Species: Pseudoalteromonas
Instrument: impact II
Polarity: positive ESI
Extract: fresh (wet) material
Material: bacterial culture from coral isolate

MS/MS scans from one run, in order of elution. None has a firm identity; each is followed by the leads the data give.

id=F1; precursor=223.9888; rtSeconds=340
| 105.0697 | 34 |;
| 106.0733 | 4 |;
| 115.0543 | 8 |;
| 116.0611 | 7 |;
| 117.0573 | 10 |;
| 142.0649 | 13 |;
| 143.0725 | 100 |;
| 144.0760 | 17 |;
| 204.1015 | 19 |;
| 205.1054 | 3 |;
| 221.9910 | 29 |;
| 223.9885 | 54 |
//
No confident formula. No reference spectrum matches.

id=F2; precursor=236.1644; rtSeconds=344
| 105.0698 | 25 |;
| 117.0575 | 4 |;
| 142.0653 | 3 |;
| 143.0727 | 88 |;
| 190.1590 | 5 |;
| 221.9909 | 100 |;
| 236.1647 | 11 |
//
The ion is C14H22NO2+. Some main peaks are unassigned, so the spectrum may be mixed.

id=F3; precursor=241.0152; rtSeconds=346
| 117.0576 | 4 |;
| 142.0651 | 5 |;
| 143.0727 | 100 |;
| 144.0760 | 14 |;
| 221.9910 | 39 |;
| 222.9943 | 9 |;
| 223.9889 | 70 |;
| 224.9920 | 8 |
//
Tentative composition C10H12BrN2+. What was isolated is the M+2 isotope of that ion.

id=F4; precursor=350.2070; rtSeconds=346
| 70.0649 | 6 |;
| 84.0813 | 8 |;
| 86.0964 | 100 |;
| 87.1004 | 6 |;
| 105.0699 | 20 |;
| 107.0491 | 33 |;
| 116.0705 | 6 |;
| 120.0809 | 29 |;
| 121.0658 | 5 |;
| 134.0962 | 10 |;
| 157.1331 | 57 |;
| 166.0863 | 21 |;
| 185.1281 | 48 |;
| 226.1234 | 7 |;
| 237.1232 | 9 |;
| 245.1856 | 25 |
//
Likely Ile-Ala-Phe, CCC(C)C(N)C(=O)NC(C)C(=O)NC(Cc1ccccc1)C(=O)O or a close isomer (C18H27N3O4, [M+H]+). Likely class: Polypeptides.
Candidates for C18H27N3O4 [M+H]+, with the chance of each: Ile-Ala-Phe, CCC(C)C(N)C(=O)NC(C)C(=O)NC(Cc1ccccc1)C(=O)O: 70%; Leu-Ala-Phe, CC(C)CC(N)C(=O)NC(C)C(=O)NC(Cc1ccccc1)C(=O)O: 6%; not listed: 24%
Fragment ions: 70.0649 C4H8N+; 84.0813 C5H10N+; 86.0964 C5H12N+; 105.0699 C8H9+; 107.0491 C7H7O+; 116.0705 C5H10NO2+; 120.0809 C8H10N+; 134.0962 C9H12N+; 157.1331 C8H17N2O+; 166.0863 C9H12NO2+; 185.1281 C9H17N2O2+; 237.1232 C12H17N2O3+; 245.1856 C12H25N2O3+

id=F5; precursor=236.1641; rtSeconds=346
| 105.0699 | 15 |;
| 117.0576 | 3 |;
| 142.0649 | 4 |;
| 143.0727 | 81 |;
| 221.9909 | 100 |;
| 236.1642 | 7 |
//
The ion is C14H22NO2+. Some main peaks are unassigned, so the spectrum may be mixed.

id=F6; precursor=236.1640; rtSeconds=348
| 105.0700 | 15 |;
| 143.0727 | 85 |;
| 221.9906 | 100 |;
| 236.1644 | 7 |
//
The ion is C14H22NO2+. Some main peaks are unassigned, so the spectrum may be mixed.

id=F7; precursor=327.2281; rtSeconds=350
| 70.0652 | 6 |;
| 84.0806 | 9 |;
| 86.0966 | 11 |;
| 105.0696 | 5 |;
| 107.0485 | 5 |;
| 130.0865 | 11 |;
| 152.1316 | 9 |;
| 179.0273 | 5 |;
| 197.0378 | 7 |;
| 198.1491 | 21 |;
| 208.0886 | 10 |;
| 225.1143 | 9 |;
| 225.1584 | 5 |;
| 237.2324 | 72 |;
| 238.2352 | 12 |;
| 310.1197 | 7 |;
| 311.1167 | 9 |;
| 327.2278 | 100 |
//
Tentative composition C17H31N2O4+. This ion alone may not settle the call.
Fragment ions: 70.0652 C4H8N+; 84.0806 C5H10N+; 86.0966 C5H12N+; 105.0696 C8H9+; 107.0485 C7H7O+; 130.0865 C6H12NO2+; 198.1491 C11H20NO2+; 237.2324 C15H29N2+ (loss of C2H2O4); 327.2278 C17H31N2O4+ (precursor)

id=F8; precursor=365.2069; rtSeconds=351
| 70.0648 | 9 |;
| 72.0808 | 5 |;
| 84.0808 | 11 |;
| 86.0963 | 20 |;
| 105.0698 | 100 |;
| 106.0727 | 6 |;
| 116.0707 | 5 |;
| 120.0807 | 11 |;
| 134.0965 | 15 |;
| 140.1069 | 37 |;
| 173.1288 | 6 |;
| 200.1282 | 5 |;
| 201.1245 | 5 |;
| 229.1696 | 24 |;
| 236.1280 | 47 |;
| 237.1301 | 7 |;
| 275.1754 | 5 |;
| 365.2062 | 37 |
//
Fragments with one fitting formula: 140.1069 C8H14NO+, 134.0965 C9H12N+, 120.0807 C8H10N+, 105.0698 C8H9+, 86.0963 C5H12N+, 84.0808 C5H10N+, 72.0808 C4H10N+, 70.0648 C4H8N+. Often a marker: 86.0963 (leucine or isoleucine immonium); isomers are possible. Formula candidates: C19H29N2O5+, score 0.49. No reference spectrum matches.

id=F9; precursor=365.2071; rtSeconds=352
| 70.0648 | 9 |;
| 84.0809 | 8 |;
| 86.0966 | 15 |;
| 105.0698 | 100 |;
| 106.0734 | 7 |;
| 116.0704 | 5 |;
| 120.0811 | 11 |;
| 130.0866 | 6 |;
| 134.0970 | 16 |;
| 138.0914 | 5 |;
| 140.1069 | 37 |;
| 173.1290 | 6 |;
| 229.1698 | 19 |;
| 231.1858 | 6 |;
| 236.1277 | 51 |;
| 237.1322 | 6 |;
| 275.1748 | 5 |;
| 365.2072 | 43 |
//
Fragments with one fitting formula: 140.1069 C8H14NO+, 138.0914 C8H12NO+, 134.0970 C9H12N+, 130.0866 C6H12NO2+, 120.0811 C8H10N+, 116.0704 C5H10NO2+, 105.0698 C8H9+, 86.0966 C5H12N+, 84.0809 C5H10N+, 70.0648 C4H8N+. Formula candidates: C19H29N2O5+, score 0.40. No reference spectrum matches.

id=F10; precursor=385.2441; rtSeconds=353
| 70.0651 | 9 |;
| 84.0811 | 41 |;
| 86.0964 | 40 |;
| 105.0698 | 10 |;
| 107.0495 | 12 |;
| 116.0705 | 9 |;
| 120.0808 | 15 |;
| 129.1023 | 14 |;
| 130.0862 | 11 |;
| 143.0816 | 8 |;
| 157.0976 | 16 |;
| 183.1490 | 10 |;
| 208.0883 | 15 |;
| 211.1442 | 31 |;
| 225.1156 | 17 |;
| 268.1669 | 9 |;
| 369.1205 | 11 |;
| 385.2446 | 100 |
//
Tentative composition C18H33N4O5+.
Fragment ions: 70.0651 C4H8N+; 84.0811 C5H10N+; 86.0964 C5H12N+; 105.0698 C8H9+; 107.0495 C7H7O+; 116.0705 C5H10NO2+; 120.0808 C8H10N+; 129.1023 C6H13N2O+; 130.0862 C6H12NO2+; 143.0816 C6H11N2O2+; 157.0976 C7H13N2O2+; 183.1490 C10H19N2O+; 208.0883 C15H12O+•; 211.1442 C11H19N2O2+; 385.2446 C18H33N4O5+ (precursor)

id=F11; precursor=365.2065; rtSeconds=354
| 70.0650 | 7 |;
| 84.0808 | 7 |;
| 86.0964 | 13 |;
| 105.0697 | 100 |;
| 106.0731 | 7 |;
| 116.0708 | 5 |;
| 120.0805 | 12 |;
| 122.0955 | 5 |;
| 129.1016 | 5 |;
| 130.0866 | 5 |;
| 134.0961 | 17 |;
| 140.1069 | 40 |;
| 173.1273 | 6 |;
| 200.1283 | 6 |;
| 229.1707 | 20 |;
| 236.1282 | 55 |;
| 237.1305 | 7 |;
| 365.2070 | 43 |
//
Fragments with one fitting formula: 140.1069 C8H14NO+, 134.0961 C9H12N+, 130.0866 C6H12NO2+, 120.0805 C8H10N+, 105.0697 C8H9+, 86.0964 C5H12N+, 84.0808 C5H10N+, 70.0650 C4H8N+. Formula candidates: C19H29N2O5+, score 0.46. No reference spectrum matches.

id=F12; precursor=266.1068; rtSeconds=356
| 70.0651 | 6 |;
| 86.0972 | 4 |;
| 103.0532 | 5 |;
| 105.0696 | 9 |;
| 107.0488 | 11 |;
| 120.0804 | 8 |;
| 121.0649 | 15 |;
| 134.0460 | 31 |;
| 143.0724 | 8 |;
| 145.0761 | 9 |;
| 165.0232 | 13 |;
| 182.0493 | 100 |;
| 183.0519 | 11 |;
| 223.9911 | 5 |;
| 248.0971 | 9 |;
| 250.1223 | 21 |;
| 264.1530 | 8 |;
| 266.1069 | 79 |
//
[M+H]+ of C11H15N5OS; best candidate, uncertain: CSc1nc(NCC=C(C)CO)c2[nH]cnc2n1. Likely class: Imidazopyrimidines.
Candidates for C11H15N5OS [M+H]+, with the chance of each: CSc1nc(NCC=C(C)CO)c2[nH]cnc2n1: 69%; not listed: 31%
Fragment ions: 70.0651 C4H8N+; 86.0972 C5H12N+; 103.0532 C8H7+; 105.0696 C8H9+; 107.0488 C7H7O+; 120.0804 C8H10N+; 121.0649 C8H9O+; 134.0460 C5H4N5+; 145.0761 C9H9N2+; 165.0232 C6H5N4S+; 182.0493 C6H8N5S+ (loss of C5H8O); 248.0971 C11H14N5S+ (loss of H2O); 266.1069 C11H16N5OS+ (precursor)

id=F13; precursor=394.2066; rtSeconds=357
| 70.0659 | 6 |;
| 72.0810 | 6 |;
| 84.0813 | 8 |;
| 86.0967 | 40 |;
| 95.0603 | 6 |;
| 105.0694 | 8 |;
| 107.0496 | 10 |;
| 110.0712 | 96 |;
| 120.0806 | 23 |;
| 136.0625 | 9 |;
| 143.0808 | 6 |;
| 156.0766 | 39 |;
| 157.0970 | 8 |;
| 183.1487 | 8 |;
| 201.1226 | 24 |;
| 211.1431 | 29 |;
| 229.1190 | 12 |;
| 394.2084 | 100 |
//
Fragments with one fitting formula: 157.0970 C7H13N2O2+, 156.0766 C6H10N3O2+, 143.0808 C6H11N2O2+, 120.0806 C8H10N+, 110.0712 C5H8N3+, 107.0496 C7H7O+, 105.0694 C8H9+, 95.0603 C5H7N2+, 86.0967 C5H12N+, 84.0813 C5H10N+, 72.0810 C4H10N+. Often a marker: 120.0806 (phenylalanine immonium), 110.0712 (histidine immonium), 86.0967 (leucine or isoleucine immonium); isomers are possible. No confident formula. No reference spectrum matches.

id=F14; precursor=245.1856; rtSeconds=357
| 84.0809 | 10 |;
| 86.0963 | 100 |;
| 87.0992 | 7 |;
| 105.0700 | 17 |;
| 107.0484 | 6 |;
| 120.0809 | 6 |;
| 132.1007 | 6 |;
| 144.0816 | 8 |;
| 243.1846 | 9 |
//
Likely H-Ile-Leu-OH, CCC(C)C(N)C(=O)NC(CC(C)C)C(=O)O or a close isomer (C12H24N2O3, [M+H]+). Likely class: Carboxylic acids and derivatives.
Candidates for C12H24N2O3 [M+H]+, with the chance of each: Leucylleucine, CC(C)CC(N)C(=O)NC(CC(C)C)C(=O)O: 30%; H-Leu-Ile-OH, CCC(C)C(NC(=O)C(N)CC(C)C)C(=O)O: 8%; H-Ile-Leu-OH, CCC(C)C(N)C(=O)NC(CC(C)C)C(=O)O: 6%; Isoleucylisoleucine, CCC(C)C(N)C(=O)NC(C(=O)O)C(C)CC: 4%; not listed: 52%
Fragment ions: 84.0809 C5H10N+; 86.0963 C5H12N+; 105.0700 C8H9+; 107.0484 C7H7O+; 120.0809 C8H10N+

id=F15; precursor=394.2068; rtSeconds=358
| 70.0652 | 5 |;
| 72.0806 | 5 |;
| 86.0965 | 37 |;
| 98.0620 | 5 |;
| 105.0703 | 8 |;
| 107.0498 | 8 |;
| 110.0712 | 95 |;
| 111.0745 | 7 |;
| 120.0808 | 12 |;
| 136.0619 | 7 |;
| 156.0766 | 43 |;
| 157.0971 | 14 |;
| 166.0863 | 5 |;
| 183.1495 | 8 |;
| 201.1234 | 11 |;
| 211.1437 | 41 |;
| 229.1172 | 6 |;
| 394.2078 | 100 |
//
Fragments with one fitting formula: 157.0971 C7H13N2O2+, 156.0766 C6H10N3O2+, 120.0808 C8H10N+, 110.0712 C5H8N3+, 105.0703 C8H9+, 86.0965 C5H12N+, 72.0806 C4H10N+, 70.0652 C4H8N+. Often a marker: 110.0712 (histidine immonium), 86.0965 (leucine or isoleucine immonium); isomers are possible. No confident formula. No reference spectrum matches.

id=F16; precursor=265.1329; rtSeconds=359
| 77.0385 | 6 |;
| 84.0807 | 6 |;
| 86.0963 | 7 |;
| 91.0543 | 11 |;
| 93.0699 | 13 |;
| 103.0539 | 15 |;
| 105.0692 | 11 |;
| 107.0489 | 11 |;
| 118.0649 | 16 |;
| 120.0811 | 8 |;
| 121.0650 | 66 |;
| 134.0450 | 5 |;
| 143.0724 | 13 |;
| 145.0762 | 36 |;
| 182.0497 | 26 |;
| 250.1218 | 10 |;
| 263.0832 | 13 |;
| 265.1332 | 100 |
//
Likely formula C17H16N2O ([M+H]+, ion C17H17N2O+).
Candidates for C17H16N2O [M+H]+, with the chance of each: Oc1ccc(CCN=Cc2c[nH]c3ccccc23)cc1 (in silico): 13%; not listed: 87%
Fragment ions: 77.0385 C6H5+; 84.0807 C5H10N+; 91.0543 C7H7+; 93.0699 C7H9+; 103.0539 C8H7+; 105.0692 C8H9+; 107.0489 C7H7O+; 118.0649 C8H8N+; 120.0811 C8H10N+; 121.0650 C8H9O+; 143.0724 C10H9N+•; 145.0762 C9H9N2+; 265.1332 C17H17N2O+ (precursor)

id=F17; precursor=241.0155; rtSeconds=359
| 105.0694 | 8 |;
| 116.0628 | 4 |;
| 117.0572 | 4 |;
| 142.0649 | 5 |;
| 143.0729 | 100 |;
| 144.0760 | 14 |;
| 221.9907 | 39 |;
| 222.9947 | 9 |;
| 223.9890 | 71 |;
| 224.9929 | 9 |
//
Likely formula C10H11BrN2 ([M+H]+, ion C10H12BrN2+). What was isolated is the M+2 isotope of that ion.

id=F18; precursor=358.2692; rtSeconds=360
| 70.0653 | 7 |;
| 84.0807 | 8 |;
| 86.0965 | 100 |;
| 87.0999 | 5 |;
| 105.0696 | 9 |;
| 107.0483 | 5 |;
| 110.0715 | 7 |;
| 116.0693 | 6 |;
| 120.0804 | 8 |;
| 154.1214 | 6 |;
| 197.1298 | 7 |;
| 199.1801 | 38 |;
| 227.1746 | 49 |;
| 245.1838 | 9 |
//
Likely formula C18H35N3O4 ([M+H]+, ion C18H36N3O4+).
Candidates for C18H35N3O4 [M+H]+, with the chance of each: Leu-leu-leu, CC(C)CC(N)C(=O)NC(CC(C)C)C(=O)NC(CC(C)C)C(=O)O: 15%; Ile-Ile-Ile, CCC(C)C(N)C(=O)NC(C(=O)NC(C(=O)O)C(C)CC)C(C)CC: 4%; not listed: 81%
Fragment ions: 70.0653 C4H8N+; 84.0807 C5H10N+; 86.0965 C5H12N+; 105.0696 C8H9+; 107.0483 C7H7O+; 110.0715 C5H8N3+; 120.0804 C8H10N+; 199.1801 C11H23N2O+; 227.1746 C12H23N2O2+

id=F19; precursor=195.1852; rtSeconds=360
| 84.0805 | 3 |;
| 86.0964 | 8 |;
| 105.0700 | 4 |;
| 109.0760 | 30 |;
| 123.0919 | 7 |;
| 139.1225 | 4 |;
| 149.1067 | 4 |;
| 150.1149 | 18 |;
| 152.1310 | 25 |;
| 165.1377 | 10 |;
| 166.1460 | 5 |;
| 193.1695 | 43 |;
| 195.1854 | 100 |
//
The ion is C12H23N2+.
Fragment ions: 84.0805 C5H10N+; 86.0964 C5H12N+; 105.0700 C8H9+ (loss of C4H14N2); 109.0760 C6H9N2+ (loss of C6H14); 123.0919 C7H11N2+ (loss of C5H12); 139.1225 C8H15N2+ (loss of C4H8); 165.1377 C10H17N2+ (loss of C2H6); 195.1854 C12H23N2+ (precursor)

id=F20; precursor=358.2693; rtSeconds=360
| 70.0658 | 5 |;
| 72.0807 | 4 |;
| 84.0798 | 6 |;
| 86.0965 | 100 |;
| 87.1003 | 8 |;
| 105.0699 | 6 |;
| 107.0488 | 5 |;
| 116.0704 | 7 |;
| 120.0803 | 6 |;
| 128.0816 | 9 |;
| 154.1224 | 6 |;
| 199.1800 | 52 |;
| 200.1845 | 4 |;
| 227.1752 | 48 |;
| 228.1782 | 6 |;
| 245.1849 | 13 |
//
Likely formula C18H35N3O4 ([M+H]+, ion C18H36N3O4+).
Candidates for C18H35N3O4 [M+H]+, with the chance of each: Leu-leu-leu, CC(C)CC(N)C(=O)NC(CC(C)C)C(=O)NC(CC(C)C)C(=O)O: 15%; Ile-Ile-Ile, CCC(C)C(N)C(=O)NC(C(=O)NC(C(=O)O)C(C)CC)C(C)CC: 4%; not listed: 81%
Fragment ions: 70.0658 C4H8N+; 72.0807 C4H10N+; 84.0798 C5H10N+; 86.0965 C5H12N+; 105.0699 C8H9+; 107.0488 C7H7O+; 116.0704 C5H10NO2+; 120.0803 C8H10N+; 128.0816 C5H10N3O+; 154.1224 C9H16NO+; 199.1800 C11H23N2O+; 227.1752 C12H23N2O2+; 245.1849 C12H25N2O3+

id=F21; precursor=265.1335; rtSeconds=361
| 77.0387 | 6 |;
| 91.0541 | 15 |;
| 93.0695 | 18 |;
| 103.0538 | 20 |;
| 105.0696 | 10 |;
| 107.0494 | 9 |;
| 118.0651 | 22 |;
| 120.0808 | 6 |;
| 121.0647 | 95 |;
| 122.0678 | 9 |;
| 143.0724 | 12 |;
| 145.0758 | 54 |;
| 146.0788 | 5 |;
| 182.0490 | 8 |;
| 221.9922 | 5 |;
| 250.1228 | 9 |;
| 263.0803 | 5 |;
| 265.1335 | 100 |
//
Likely formula C17H16N2O ([M+H]+, ion C17H17N2O+).
Candidates for C17H16N2O [M+H]+, with the chance of each: Oc1ccc(CCN=Cc2c[nH]c3ccccc23)cc1 (in silico): 13%; not listed: 87%
Fragment ions: 77.0387 C6H5+; 91.0541 C7H7+; 93.0695 C7H9+; 103.0538 C8H7+; 105.0696 C8H9+; 107.0494 C7H7O+; 118.0651 C8H8N+; 120.0808 C8H10N+; 121.0647 C8H9O+; 143.0724 C10H9N+•; 145.0758 C9H9N2+; 265.1335 C17H17N2O+ (precursor)

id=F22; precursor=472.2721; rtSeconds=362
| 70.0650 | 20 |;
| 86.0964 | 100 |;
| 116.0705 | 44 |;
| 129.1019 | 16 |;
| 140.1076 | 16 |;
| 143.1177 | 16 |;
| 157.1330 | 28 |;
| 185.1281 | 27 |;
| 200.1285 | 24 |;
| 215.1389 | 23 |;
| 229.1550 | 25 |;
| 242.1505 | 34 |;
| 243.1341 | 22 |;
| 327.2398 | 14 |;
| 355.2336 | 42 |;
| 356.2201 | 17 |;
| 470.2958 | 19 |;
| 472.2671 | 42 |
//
Fragments with one fitting formula: 143.1177 C7H15N2O+, 140.1076 C8H14NO+, 129.1019 C6H13N2O+, 116.0705 C5H10NO2+, 86.0964 C5H12N+, 70.0650 C4H8N+. Often a marker: 86.0964 (leucine or isoleucine immonium), 70.0650 (proline immonium); isomers are possible. No confident formula. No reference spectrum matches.

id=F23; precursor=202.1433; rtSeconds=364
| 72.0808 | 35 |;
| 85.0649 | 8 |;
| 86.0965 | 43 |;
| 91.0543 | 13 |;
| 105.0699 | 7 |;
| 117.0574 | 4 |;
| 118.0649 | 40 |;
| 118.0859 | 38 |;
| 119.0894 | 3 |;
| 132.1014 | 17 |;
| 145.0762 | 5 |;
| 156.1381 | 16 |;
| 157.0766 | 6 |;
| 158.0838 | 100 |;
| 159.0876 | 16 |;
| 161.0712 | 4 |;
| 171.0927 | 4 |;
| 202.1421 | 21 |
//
Likely formula C10H19NO3 ([M+H]+, ion C10H20NO3+). Likely class: Carboxylic acids and derivatives.
Fragment ions: 72.0808 C4H10N+; 85.0649 C5H9O+; 86.0965 C5H12N+; 91.0543 C7H7+; 105.0699 C8H9+ (loss of C2H11NO3); 118.0649 C8H8N+ (loss of C2H12O3); 118.0859 C5H12NO2+ (loss of C5H8O); 132.1014 C6H14NO2+ (loss of C4H6O); 156.1381 C9H18NO+ (loss of CH2O2); 202.1421 C10H20NO3+ (precursor)

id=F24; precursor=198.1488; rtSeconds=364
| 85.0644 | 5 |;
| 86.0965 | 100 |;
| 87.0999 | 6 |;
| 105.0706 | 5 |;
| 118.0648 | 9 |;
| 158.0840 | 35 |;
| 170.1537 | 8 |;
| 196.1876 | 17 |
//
Tentative composition C11H20NO2+.
Fragment ions: 85.0644 C5H9O+; 86.0965 C5H12N+; 105.0706 C8H9+ (loss of C3H11NO2); 118.0648 C8H8N+ (loss of C3H12O2); 170.1537 C10H20NO+ (loss of CO)

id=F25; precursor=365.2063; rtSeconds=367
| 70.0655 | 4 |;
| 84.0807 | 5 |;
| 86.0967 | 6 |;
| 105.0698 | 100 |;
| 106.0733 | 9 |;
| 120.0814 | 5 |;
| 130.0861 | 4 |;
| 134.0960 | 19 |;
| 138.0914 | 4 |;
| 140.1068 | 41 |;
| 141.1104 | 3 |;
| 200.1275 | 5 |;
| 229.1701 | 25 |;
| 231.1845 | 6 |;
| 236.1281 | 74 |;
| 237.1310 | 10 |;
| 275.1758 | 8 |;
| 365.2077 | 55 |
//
Formula candidates: C19H29N2O5+, score 0.60. Top candidate: [M+H]+ of C19H28N2O5. Assuming C19H29N2O5+: assigned ions: 275.1758 C16H23N2O2+, 236.1281 C13H18NO3+, 231.1845 C15H23N2+, 229.1701 C15H21N2+, 200.1275 C10H18NO3+, 140.1068 C8H14NO+, 134.0960 C9H12N+, 120.0814 C8H10N+, 105.0698 C8H9+, 86.0967 C5H12N+, 84.0807 C5H10N+, 70.0655 C4H8N+. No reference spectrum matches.
